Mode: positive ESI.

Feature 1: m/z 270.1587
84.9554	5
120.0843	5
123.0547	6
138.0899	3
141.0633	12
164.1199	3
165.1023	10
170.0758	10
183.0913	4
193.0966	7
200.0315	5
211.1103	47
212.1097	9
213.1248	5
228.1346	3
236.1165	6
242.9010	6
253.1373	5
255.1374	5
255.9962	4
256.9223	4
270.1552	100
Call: Formula candidates: C16H20N3O+ 0.46. It comes off at 0.6 min.

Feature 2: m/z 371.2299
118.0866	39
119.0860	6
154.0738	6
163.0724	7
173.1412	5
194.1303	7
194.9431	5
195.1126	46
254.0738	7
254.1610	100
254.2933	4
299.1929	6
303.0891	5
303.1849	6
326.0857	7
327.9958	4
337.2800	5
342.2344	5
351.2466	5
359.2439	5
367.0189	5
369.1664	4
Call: By mass alone: 119.0860 C9H11+, 118.0866 C5H12NO2+. It comes off at 1.7 min.

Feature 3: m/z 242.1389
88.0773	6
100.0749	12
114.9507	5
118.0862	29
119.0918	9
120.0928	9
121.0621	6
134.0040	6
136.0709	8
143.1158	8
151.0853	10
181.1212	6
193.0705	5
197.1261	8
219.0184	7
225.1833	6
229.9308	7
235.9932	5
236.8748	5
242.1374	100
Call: Best ion formula, uncertain: C12H20NO4+. It comes off at 2.4 min.

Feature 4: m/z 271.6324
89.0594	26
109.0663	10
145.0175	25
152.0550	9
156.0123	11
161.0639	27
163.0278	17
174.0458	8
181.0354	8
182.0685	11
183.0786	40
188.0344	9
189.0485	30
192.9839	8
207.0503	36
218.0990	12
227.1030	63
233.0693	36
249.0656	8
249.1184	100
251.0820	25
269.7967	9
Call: Unassigned. It comes off at 3.0 min.

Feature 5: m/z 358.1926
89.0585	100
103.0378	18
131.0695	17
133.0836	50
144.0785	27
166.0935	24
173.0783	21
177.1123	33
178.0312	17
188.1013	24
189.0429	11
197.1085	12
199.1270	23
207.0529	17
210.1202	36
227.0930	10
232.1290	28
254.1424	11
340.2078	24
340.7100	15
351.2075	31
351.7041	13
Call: By mass alone: 103.0378 C4H7O3+, 89.0585 C4H9O2+. Possible markers: 89.0585 (polyethylene glycol unit). It comes off at 3.3 min.

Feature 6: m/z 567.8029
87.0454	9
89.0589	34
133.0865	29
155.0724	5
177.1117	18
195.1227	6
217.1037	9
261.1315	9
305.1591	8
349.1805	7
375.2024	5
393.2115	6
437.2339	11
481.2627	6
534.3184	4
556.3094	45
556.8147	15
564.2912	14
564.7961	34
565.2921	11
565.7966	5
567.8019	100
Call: By mass alone: 133.0865 C6H13O3+, 89.0589 C4H9O2+. Possible markers: 133.0865 (polyethylene glycol unit), 89.0589 (polyethylene glycol unit). It comes off at 3.5 min.

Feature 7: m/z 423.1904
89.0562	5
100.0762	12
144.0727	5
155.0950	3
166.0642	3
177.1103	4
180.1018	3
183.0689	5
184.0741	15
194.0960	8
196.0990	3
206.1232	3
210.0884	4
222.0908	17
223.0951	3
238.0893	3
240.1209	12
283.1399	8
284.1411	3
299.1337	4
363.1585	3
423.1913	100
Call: By mass alone: 100.0762 C5H10NO+. It comes off at 3.8 min.

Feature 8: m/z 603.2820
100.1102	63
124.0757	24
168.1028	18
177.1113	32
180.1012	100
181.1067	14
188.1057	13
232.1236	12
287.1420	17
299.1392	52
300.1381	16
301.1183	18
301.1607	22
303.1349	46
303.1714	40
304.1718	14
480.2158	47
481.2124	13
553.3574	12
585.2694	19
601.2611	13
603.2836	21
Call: Best ion formula, uncertain: C33H39N4O7+. Likely class: Tetrapyrroles and derivatives. (p = 0.81). It comes off at 4.3 min.
Fragment ions: 603.2836 precursor; 585.2694 C33H37N4O6+ (H2O lost); 481.2124 C30H29N2O4+; 480.2158 C31H30NO4+; 303.1714 C17H23N2O3+; 303.1349 C16H19N2O4+; 301.1607 C13H23N3O5+•; 301.1183 C16H17N2O4+; 300.1381 C21H18NO+; 299.1392 C17H19N2O3+; 287.1420 C21H19O+; 232.1236 C18H16+•; 188.1057 C12H14NO+; 180.1012 C10H14NO2+; 124.0757 C7H10NO+

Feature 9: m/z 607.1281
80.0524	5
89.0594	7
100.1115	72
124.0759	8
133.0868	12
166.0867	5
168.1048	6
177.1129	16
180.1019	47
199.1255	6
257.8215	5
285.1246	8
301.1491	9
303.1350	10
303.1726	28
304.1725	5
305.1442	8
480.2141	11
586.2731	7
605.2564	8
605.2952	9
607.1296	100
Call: By mass alone: 166.0867 C9H12NO2+, 124.0759 C7H10NO+, 100.1115 C6H14N+, 89.0594 C4H9O2+. It comes off at 4.3 min.

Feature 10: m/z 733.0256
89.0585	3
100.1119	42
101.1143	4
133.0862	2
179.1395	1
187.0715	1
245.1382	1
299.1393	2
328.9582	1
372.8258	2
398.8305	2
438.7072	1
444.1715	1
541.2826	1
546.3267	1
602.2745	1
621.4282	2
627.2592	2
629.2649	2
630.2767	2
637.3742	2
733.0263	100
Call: By mass alone: 133.0862 C6H13O3+, 100.1119 C6H14N+, 89.0585 C4H9O2+. It comes off at 4.4 min.

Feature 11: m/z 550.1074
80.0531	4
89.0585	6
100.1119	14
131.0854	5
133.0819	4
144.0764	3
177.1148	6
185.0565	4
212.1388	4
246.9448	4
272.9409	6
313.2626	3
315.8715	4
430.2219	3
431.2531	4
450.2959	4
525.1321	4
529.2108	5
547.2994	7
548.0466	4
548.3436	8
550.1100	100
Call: By mass alone: 131.0854 C10H11+, 100.1119 C6H14N+. It comes off at 4.5 min.

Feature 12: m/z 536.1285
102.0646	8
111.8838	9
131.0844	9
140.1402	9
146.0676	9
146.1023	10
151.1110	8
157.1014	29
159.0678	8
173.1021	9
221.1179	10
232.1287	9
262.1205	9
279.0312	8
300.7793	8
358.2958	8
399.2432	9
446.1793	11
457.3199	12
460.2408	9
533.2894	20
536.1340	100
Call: By mass alone: 173.1021 C6H13N4O2+, 157.1014 C12H13+, 131.0844 C10H11+. It comes off at 4.6 min.

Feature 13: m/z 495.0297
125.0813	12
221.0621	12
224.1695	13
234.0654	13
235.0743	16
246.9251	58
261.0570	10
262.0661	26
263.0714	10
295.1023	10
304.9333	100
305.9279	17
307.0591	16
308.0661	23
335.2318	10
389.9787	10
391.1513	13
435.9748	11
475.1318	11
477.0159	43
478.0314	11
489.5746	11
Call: By mass alone: 125.0813 C5H9N4+. It comes off at 5.1 min.

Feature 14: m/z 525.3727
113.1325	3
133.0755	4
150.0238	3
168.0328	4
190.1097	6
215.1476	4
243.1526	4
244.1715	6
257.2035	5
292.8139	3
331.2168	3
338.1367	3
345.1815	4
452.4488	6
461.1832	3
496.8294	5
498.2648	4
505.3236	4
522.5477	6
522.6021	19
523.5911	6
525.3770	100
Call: By mass alone: 133.0755 C8H9N2+, 113.1325 C8H17+. It comes off at 8.5 min.

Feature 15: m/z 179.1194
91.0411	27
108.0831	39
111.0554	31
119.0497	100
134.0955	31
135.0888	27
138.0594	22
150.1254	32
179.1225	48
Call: By mass alone: 111.0554 C5H7N2O+. It comes off at 9.7 min.

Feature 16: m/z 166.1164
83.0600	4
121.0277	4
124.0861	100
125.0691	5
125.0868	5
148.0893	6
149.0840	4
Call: C8H13N4+; most likely C8H12N4 as [M+H]+. No structure assigned. What was isolated is the M+1 isotope of that ion. (p = 0.89). It comes off at 9.9 min.

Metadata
Source: Homo sapiens
Instrument: maXis impact HD
Study design: Untargeted stool metabolomics of citizen-scientist fecal swabs from the American Gut Project. Samples were chosen to compare people who reported recent antibiotic use with those who reported none, and people who eat many versus few plant types per week.
Run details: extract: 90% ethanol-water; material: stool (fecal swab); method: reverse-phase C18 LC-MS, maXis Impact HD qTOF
Data set: American Gut Phase 1 - Metabolomics
